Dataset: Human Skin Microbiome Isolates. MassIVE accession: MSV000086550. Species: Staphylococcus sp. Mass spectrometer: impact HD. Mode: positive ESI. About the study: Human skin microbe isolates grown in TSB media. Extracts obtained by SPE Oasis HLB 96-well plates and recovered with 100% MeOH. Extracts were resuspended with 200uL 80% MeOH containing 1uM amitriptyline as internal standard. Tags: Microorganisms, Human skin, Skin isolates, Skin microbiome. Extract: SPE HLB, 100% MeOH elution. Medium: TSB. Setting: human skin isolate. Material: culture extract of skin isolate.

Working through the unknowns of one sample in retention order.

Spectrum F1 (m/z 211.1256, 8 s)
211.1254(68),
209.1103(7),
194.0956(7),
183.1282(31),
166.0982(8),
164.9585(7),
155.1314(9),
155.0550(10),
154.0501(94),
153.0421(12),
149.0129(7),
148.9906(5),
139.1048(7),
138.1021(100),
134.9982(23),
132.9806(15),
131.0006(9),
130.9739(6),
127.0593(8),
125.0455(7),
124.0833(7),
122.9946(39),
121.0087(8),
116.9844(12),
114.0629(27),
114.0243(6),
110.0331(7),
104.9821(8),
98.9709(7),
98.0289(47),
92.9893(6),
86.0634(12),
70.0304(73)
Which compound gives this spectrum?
Unassigned.

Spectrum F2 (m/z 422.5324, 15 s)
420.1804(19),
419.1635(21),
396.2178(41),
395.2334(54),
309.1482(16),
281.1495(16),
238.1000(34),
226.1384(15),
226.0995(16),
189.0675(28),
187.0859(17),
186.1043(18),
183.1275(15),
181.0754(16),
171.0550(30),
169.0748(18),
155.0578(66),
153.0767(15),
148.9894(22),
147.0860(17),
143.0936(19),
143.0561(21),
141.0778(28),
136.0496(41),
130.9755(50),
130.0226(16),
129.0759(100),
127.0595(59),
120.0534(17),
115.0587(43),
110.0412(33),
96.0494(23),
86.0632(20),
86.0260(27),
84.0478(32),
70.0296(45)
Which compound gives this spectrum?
Reads as inorganic or metal-containing ion. This scan alone may not settle the call.

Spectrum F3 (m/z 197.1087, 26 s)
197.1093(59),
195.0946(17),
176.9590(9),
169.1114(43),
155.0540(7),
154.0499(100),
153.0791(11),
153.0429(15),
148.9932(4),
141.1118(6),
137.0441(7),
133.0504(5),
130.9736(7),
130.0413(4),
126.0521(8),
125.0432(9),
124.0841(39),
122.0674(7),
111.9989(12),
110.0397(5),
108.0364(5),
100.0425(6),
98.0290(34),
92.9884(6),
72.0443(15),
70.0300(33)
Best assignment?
Not annotated.

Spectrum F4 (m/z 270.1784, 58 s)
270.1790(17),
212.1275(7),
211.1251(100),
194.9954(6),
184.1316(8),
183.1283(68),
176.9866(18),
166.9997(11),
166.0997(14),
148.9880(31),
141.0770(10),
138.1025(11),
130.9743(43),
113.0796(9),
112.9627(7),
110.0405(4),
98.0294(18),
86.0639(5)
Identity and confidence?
No annotation.

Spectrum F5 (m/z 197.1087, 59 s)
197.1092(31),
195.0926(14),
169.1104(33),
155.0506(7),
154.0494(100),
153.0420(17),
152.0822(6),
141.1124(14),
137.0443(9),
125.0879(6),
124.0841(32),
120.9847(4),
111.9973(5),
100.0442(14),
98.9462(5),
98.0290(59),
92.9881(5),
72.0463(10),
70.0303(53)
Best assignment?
No confident match or formula.

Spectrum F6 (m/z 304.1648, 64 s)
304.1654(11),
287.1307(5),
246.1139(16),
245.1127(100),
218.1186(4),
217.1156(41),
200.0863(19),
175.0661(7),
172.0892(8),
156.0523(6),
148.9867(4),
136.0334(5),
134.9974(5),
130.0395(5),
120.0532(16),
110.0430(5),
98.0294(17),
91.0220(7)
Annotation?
Likely magnesium adduct ion: MgC14H29O3Cl+.

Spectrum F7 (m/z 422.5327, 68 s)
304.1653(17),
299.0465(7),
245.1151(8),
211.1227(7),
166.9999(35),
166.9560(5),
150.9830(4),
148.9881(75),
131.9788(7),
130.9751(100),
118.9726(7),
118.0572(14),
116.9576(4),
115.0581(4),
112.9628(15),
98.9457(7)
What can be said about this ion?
Reads as inorganic or metal-containing ion.

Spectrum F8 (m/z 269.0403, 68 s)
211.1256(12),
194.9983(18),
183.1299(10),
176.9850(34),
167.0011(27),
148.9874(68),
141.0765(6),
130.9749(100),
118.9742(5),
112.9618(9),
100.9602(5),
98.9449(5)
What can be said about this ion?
Reads as inorganic or metal-containing ion.

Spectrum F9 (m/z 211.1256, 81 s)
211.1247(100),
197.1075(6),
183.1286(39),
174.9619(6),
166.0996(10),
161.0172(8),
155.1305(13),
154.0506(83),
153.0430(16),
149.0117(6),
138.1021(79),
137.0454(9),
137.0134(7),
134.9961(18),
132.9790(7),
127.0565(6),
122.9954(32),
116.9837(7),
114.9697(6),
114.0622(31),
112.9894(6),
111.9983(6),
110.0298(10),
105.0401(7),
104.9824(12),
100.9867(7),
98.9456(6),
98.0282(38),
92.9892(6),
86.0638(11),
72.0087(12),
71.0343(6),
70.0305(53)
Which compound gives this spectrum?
No annotation.

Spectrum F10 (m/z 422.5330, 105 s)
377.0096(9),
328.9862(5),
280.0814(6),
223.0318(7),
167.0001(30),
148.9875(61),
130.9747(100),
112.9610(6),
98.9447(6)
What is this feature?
Reads as inorganic or metal-containing ion.

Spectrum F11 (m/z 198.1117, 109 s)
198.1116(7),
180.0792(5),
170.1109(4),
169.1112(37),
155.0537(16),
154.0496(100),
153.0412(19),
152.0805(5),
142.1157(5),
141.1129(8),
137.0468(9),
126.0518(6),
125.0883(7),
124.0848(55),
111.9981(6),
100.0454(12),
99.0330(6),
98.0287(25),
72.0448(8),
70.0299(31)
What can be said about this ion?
Fragments with one fitting formula: 154.0496 C7H8NO3+, 141.1129 C6H13N4+, 72.0448 C3H6NO+.

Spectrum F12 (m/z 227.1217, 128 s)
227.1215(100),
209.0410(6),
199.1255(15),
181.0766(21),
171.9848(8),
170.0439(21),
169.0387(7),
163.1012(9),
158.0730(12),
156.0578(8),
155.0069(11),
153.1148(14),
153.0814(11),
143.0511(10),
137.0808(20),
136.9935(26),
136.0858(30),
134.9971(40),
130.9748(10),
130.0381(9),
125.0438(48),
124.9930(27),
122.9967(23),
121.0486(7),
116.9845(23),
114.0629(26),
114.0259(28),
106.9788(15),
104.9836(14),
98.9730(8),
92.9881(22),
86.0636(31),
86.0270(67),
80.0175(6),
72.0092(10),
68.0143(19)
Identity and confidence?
Mass differences fit CO to 199.1255.

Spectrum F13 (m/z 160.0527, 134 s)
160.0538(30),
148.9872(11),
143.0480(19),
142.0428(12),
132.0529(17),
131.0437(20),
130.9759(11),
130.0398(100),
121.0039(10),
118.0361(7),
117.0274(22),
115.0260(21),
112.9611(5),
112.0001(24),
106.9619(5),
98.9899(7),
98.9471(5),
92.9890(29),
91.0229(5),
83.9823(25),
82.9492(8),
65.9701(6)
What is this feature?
Mass differences fit H2O to 142.0428.

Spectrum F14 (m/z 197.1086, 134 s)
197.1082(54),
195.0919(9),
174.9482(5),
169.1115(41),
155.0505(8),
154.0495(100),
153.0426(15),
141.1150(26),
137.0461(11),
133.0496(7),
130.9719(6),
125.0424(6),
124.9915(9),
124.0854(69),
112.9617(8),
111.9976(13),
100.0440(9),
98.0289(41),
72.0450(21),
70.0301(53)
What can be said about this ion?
No confident match or formula.

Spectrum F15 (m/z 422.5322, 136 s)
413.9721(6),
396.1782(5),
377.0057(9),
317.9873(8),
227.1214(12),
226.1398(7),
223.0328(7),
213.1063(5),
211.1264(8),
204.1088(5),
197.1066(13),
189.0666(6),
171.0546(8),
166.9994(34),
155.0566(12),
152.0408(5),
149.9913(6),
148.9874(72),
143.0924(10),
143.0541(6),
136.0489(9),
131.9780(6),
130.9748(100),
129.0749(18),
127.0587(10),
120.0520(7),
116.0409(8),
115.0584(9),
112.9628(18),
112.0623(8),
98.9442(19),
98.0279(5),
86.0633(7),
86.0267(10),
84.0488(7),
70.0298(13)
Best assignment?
Reads as inorganic or metal-containing ion.

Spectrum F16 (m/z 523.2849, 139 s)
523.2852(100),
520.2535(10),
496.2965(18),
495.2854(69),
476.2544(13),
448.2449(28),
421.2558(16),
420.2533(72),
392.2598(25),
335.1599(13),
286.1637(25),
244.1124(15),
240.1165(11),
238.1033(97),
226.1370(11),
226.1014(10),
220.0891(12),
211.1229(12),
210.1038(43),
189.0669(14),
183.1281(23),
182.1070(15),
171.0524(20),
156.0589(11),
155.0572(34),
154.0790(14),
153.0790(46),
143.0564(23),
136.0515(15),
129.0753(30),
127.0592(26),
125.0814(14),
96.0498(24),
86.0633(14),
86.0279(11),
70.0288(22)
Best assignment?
Fragments with one fitting formula: 70.0288 C3H4NO+.
